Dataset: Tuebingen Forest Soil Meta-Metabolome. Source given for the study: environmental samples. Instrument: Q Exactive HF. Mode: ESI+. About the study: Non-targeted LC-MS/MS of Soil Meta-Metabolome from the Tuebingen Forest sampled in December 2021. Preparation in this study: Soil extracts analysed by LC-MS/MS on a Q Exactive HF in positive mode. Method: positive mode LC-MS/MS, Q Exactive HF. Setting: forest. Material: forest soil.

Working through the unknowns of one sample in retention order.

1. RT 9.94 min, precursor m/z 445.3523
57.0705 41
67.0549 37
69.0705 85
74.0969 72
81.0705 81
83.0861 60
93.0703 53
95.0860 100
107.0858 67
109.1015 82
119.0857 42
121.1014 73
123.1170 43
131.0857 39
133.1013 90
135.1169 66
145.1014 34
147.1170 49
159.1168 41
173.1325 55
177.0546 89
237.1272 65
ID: Best ion formula, uncertain: C25H49O6+. Another ion of the same compound would help confirm this.

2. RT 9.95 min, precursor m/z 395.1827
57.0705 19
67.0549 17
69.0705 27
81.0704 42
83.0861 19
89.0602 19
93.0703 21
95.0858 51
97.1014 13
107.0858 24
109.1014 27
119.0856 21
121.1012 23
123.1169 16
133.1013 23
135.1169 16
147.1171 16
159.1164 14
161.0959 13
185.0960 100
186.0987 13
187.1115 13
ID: Likely formula C22H28O5 ([M+Na]+, ion C22H28NaO5+).

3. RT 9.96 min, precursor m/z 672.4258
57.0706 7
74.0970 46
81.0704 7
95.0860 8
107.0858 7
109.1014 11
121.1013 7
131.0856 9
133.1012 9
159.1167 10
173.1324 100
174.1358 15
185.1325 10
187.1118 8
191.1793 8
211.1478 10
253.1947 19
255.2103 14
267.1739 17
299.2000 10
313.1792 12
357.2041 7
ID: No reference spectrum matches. No formula scored well. By mass alone: 109.1014 C8H13+, 107.0858 C8H11+, 95.0860 C7H11+.

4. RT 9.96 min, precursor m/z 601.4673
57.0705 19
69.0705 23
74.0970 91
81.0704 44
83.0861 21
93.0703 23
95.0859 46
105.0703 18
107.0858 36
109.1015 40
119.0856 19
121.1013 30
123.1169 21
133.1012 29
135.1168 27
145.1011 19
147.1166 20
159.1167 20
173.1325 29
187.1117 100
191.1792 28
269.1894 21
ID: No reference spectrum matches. No formula scored well. By mass alone: 109.1015 C8H13+, 107.0858 C8H11+, 95.0859 C7H11+.

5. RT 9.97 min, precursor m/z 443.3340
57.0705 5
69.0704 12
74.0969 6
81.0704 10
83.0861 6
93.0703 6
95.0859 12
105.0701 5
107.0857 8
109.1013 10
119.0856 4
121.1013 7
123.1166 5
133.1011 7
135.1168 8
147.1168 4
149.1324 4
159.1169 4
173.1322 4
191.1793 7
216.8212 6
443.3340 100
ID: Likely formula C23H48O6 ([M+Na]+, ion C23H48NaO6+). Likely class: Organooxygen compounds. Another ion of the same compound would help confirm this.

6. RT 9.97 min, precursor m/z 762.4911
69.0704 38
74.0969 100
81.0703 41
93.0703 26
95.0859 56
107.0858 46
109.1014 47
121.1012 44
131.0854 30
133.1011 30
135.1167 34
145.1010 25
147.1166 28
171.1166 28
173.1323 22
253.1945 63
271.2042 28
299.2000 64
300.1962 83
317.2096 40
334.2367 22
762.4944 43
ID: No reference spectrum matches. No formula scored well. By mass alone: 109.1014 C8H13+, 95.0859 C7H11+, 74.0969 C4H12N+.

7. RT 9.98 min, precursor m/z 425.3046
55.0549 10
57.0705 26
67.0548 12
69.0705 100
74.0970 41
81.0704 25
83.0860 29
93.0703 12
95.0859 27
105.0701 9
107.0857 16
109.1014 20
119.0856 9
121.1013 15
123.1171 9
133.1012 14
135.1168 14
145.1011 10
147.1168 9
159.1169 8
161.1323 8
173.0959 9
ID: Best ion formula, uncertain: C28H41O3+.

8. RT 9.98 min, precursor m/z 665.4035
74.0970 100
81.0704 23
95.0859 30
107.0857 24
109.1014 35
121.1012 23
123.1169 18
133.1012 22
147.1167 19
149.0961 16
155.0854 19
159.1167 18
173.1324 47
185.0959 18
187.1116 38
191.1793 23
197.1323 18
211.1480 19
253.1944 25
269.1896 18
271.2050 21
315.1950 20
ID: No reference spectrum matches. No formula scored well. By mass alone: 109.1014 C8H13+, 107.0857 C8H11+, 95.0859 C7H11+.

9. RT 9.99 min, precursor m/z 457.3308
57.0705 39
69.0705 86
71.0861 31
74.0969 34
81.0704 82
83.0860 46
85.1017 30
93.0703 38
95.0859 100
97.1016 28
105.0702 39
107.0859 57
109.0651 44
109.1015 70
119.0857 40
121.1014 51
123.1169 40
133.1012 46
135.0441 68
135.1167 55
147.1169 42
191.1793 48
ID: Best ion formula, uncertain: C29H45O4+. This spectrum alone may not be enough to confirm it.

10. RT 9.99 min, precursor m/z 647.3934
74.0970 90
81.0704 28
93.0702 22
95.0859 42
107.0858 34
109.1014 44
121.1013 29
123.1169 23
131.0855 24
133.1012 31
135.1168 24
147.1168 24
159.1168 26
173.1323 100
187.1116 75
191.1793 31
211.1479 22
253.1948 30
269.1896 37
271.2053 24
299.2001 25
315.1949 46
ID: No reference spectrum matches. No formula scored well. By mass alone: 109.1014 C8H13+, 107.0858 C8H11+, 95.0859 C7H11+.

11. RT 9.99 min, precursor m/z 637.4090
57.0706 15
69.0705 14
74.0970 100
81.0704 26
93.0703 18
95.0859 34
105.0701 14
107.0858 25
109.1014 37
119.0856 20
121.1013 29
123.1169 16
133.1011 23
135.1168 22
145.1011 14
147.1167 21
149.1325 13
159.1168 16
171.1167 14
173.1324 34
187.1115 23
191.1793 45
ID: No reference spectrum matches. No formula scored well. By mass alone: 109.1014 C8H13+, 95.0859 C7H11+, 81.0704 C6H9+.

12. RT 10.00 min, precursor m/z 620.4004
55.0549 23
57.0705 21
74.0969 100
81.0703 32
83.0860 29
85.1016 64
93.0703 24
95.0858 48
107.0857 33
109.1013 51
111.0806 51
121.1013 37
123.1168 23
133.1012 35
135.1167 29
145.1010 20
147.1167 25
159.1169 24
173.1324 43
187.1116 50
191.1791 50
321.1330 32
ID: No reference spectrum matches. Tentative formulas, best first: C31H58NO11+ (score 0.53, explains 96%). By mass alone: 111.0806 C7H11O+, 85.1016 C6H13+, 74.0969 C4H12N+.

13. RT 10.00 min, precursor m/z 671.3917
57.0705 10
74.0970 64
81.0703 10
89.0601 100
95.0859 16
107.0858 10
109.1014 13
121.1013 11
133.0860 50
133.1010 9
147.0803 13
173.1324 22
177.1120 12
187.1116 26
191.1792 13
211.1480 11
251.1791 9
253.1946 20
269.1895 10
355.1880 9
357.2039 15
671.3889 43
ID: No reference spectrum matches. No formula scored well. By mass alone: 109.1014 C8H13+, 95.0859 C7H11+, 89.0601 C4H9O2+. Commonly read as 89.0601 (polyethylene glycol unit), though other structures fit.

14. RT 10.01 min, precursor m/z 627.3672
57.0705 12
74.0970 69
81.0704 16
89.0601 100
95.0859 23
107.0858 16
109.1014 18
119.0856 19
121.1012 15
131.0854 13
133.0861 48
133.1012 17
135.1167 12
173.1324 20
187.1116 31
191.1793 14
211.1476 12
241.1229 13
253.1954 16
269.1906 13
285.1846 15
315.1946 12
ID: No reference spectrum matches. No formula scored well. By mass alone: 119.0856 C9H11+, 95.0859 C7H11+, 89.0601 C4H9O2+. Commonly read as 89.0601 (polyethylene glycol unit), though other structures fit.

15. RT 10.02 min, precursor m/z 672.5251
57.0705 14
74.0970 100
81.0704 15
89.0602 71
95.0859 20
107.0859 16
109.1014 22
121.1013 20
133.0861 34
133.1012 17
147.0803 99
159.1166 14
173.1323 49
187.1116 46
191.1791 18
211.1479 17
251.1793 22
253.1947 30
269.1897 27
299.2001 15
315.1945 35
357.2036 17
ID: The ion is C34H74NO11+. A better scan would help confirm this.
